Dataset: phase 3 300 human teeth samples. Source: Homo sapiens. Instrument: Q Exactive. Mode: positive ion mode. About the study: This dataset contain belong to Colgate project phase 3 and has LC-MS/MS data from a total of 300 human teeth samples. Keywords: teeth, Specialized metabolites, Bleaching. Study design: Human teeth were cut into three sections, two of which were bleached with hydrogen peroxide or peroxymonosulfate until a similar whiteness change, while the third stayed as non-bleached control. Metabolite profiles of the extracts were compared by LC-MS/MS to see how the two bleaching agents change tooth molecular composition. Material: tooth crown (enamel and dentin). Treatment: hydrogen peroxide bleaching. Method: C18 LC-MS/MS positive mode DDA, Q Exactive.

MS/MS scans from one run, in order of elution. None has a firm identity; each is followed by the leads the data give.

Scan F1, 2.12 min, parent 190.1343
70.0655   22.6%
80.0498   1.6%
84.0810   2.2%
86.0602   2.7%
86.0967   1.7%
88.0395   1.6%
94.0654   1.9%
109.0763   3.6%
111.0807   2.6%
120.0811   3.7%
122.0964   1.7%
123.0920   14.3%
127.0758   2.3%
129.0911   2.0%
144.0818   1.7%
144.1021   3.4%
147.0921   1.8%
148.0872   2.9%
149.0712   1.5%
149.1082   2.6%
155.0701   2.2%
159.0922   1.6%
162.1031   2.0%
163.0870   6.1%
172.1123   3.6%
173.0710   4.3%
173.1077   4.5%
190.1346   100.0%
Losses from the precursor: NH3 to 173.1077, C3H6 to 148.0872. Likely formula C11H15N3 ([M+H]+, ion C11H16N3+). This scan alone may not settle the call.

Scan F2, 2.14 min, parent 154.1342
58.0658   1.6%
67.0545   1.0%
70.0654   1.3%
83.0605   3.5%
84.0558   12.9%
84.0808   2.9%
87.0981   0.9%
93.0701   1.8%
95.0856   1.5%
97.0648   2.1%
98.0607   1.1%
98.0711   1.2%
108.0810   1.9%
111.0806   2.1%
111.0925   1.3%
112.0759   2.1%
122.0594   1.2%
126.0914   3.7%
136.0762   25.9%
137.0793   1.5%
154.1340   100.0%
Best ion formula, uncertain: C8H16N3+.

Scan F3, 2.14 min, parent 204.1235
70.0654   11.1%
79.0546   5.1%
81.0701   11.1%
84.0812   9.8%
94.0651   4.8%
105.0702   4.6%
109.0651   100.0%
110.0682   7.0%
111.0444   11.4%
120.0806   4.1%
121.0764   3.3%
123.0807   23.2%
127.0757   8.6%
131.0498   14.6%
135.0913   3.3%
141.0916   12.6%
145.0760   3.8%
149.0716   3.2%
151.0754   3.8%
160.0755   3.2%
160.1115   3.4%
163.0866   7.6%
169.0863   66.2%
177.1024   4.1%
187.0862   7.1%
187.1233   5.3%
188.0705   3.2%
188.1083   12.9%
Losses from the precursor: H2O + NH3 to 169.0863. By mass alone: 141.0916 C8H13O2+, 127.0757 C7H11O2+, 84.0812 C5H10N+, 81.0701 C6H9+, 70.0654 C4H8N+. Tentative formulas, best first: C9H18NO4+ 0.45.

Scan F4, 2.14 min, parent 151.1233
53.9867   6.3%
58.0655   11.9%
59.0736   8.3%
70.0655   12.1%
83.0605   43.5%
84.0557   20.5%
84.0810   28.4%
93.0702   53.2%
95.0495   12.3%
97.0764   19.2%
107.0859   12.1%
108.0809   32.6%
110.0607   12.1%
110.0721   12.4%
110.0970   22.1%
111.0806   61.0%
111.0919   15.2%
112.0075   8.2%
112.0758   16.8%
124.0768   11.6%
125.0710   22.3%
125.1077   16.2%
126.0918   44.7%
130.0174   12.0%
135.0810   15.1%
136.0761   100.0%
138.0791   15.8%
Losses from the precursor: C5H8 to 83.0605. Composition C9H15N2+; not identified further. This scan alone may not settle the call. Much of the strong signal is not assigned to this ion.

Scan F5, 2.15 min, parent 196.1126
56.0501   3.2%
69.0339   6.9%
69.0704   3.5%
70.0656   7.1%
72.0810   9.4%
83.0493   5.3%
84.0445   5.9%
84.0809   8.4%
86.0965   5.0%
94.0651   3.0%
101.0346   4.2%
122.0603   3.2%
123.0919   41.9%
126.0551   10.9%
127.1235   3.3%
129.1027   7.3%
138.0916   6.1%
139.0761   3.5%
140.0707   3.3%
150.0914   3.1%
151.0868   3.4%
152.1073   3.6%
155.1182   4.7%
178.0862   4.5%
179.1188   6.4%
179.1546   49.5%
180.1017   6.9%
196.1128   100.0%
By mass alone: 86.0965 C5H12N+, 72.0810 C4H10N+.

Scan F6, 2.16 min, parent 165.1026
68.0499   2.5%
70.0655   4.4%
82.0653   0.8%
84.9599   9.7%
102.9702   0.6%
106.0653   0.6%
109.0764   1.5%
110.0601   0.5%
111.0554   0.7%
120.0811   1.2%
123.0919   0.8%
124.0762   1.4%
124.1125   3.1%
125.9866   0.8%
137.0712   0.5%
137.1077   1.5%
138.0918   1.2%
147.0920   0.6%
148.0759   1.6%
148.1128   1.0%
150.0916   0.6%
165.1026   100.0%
Losses from the precursor: NH3 to 148.0759, HCN to 138.0918, CO to 137.1077, CH3NO to 120.0811. Assigned ions: 70.0655 C4H8N+, 68.0499 C4H6N+. Best ion formula, uncertain: C9H13N2O+.

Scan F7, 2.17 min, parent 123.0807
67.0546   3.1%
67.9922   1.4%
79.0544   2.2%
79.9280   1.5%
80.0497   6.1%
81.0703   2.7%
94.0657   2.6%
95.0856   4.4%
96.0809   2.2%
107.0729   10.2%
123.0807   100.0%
Losses from the precursor: CO to 95.0856, C2H2O to 81.0703. Likely formula C8H10O ([M+H]+, ion C8H11O+).

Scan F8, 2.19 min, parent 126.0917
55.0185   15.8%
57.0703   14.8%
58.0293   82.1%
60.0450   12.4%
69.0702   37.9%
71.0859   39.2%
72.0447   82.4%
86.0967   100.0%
Losses from the precursor: C5H8 to 58.0293. Best ion formula, uncertain: C7H12NO+.

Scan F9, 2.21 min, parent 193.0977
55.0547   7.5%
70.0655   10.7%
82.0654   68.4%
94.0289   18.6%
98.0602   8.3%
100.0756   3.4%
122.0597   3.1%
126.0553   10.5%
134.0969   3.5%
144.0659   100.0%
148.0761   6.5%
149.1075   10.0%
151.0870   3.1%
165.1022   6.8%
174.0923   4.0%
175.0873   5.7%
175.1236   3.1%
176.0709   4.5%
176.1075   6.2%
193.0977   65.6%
Losses from the precursor: CO2 to 149.1075. Fragment formulas: 94.0289 C5H4NO+, 82.0654 C5H8N+, 70.0655 C4H8N+. Best ion formula, uncertain: C10H13N2O2+.

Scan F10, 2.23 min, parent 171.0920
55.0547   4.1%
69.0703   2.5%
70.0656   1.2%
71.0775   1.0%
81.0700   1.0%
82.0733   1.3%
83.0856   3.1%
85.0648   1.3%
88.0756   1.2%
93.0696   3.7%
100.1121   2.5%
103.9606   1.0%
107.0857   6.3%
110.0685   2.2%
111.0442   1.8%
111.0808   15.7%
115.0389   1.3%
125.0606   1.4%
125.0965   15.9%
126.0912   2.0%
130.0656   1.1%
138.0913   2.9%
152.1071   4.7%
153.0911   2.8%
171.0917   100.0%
By mass alone: 130.0656 C9H8N+, 107.0857 C8H11+, 93.0696 C7H9+, 83.0856 C6H11+, 81.0700 C6H9+, 69.0703 C5H9+, 55.0547 C4H7+.

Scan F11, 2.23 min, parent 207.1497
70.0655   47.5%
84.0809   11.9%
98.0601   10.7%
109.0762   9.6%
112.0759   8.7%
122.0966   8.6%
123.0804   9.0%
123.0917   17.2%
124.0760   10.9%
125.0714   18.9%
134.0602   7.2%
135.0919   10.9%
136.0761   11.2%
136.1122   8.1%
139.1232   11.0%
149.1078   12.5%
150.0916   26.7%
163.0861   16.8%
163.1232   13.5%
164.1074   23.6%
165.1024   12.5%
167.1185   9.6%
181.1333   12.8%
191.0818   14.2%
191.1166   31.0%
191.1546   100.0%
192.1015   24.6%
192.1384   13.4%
Losses from the precursor: C3H6 to 165.1024. Best ion formula, uncertain: C12H19N2O+. This scan alone may not settle the call.

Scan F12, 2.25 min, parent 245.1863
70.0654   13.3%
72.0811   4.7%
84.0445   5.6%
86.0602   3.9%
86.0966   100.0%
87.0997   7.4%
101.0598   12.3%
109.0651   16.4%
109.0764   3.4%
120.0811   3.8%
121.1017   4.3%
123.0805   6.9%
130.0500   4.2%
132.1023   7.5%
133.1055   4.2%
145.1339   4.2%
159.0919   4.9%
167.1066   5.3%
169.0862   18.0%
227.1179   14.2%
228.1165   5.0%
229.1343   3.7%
[M+H]+ of C12H24N2O3; a weak lead is Leucylleucine, CC(C)CC(N)C(=O)NC(CC(C)C)C(=O)O or something close to it. Likely class: Carboxylic acids and derivatives.

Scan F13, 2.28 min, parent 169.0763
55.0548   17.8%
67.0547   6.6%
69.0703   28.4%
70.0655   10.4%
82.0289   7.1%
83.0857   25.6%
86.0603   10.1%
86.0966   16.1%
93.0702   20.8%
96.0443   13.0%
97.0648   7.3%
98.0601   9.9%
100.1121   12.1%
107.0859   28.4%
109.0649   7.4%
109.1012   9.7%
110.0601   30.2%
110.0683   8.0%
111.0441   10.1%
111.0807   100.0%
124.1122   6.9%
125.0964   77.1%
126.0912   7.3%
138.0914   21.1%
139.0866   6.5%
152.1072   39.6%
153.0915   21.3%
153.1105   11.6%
By mass alone: 109.1012 C8H13+, 107.0859 C8H11+, 93.0702 C7H9+, 83.0857 C6H11+, 69.0703 C5H9+.

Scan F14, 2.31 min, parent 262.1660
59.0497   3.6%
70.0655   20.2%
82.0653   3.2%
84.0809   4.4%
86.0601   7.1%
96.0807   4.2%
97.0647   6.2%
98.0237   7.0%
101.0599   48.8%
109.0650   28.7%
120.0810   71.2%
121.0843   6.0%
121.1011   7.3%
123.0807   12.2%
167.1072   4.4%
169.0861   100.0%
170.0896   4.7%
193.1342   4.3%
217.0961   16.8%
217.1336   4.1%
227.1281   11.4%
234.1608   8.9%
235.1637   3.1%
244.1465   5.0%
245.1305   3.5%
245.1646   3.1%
Losses from the precursor: H2O + NH3 to 227.1281. Main product ions: 169.0861 C9H13O3+, 109.0650 C7H9O+, 101.0599 C5H9O2+. Best ion formula, uncertain: C12H24NO5+.

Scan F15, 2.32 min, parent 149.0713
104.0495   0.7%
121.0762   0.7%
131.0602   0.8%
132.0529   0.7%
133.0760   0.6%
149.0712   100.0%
Losses from the precursor: H2O to 131.0602, CO to 121.0762, CH3NO to 104.0495. Assigned ions: 131.0602 C8H7N2+, 121.0762 C7H9N2+, 104.0495 C7H6N+. Likely formula C8H8N2O ([M+H]+, ion C8H9N2O+).
Possible structures for C8H8N2O [M+H]+ (probability): 5-methyl-5,6-dihydropyrrolo[3,4-b]pyridin-7-one, CC1NC(=O)c2ncccc21 9% | 4,6-dimethyl-2-oxo-1H-pyridine-3-carbonitrile, Cc1cc(C)c(C#N)c(=O)[nH]1 4% | other 87%

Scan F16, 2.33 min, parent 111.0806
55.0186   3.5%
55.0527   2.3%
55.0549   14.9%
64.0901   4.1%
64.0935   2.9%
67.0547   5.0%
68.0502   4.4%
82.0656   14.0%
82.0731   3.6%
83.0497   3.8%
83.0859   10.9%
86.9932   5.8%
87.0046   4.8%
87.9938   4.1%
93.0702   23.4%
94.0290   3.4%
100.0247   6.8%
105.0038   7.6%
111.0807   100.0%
Losses from the precursor: H2O to 93.0702, CO to 83.0859, C2H4 to 83.0497, C4H8 to 55.0186. Fragments: 93.0702 C7H9+, 55.0549 C4H7+. Composition C7H11O+; not identified further.

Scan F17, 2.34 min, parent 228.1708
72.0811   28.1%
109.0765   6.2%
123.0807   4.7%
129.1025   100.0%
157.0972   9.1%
Assigned ions: 129.1025 C6H13N2O+, 72.0811 C4H10N+. Best ion formula, uncertain: C11H22N3O2+.

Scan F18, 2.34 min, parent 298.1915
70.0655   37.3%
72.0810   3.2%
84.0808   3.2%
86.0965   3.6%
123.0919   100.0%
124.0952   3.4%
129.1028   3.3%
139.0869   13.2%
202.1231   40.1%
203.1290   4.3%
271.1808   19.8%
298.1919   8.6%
Losses from the precursor: HCN to 271.1808. Best ion formula, uncertain: C18H24N3O+.

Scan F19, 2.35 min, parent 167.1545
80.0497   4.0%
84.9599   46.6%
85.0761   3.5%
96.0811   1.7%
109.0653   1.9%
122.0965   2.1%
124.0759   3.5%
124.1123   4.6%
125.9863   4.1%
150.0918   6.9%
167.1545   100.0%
Best ion formula, uncertain: C10H19N2+. This ion alone may not settle the call.
